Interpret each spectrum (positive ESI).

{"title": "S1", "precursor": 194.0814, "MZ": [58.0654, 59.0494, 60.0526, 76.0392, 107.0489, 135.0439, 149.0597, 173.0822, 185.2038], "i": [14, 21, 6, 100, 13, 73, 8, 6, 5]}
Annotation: Likely Phenylacetylglycine, O=C(O)CNC(=O)Cc1ccccc1 (C10H11NO3, [M+H]+). Elutes at 230 s.
Peaks:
  58.0654 C3H8N+ (C7H4O3 lost)
  59.0494 C3H7O+ (C7H5NO2 lost)
  76.0392 C2H6NO2+ (C8H6O lost)
  107.0489 C7H7O+ (C3H5NO2 lost)
  135.0439 C8H7O2+ (C2H5NO lost)
  149.0597 C9H9O2+ (CH3NO lost)
Chance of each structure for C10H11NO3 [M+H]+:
  Phenylacetylglycine, O=C(O)CNC(=O)Cc1ccccc1, p=85%
  something else, p=15%

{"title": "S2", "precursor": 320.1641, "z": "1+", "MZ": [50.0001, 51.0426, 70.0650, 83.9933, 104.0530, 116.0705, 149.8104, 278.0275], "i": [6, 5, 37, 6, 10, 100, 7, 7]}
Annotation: Best ion formula, uncertain: C13H26N3O4S+. A better scan would help confirm this. Elutes at 230 s.
Peaks:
  70.0650 C4H8N+
  104.0530 C4H10NS+
  116.0705 C5H10NO2+

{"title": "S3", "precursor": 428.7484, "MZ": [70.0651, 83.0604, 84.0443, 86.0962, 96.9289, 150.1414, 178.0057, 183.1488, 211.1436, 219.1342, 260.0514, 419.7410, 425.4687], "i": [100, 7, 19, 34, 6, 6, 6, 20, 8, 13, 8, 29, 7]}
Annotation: Small ions: 86.0962 C5H12N+, 84.0443 C4H6NO+, 83.0604 C4H7N2+, 70.0651 C4H8N+. Commonly read as 86.0962 (leucine or isoleucine immonium), 84.0443 (glutamate or glutamine fragment), 70.0651 (proline immonium), though other structures fit. Formula: undetermined. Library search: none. Elutes at 231 s.

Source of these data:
Organism or sample type: Mus musculus
Acquired on: Q Exactive
Preparation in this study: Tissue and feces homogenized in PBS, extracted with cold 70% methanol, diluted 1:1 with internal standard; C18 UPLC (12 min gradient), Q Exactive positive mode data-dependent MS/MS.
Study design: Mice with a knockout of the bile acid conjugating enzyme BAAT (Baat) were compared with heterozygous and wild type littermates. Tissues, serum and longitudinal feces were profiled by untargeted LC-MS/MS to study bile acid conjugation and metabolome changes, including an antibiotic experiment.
Sample: genotype: wild type; material: kidney; extract: 70% methanol
Dataset: BAAT knockout mouse metabolome
Repository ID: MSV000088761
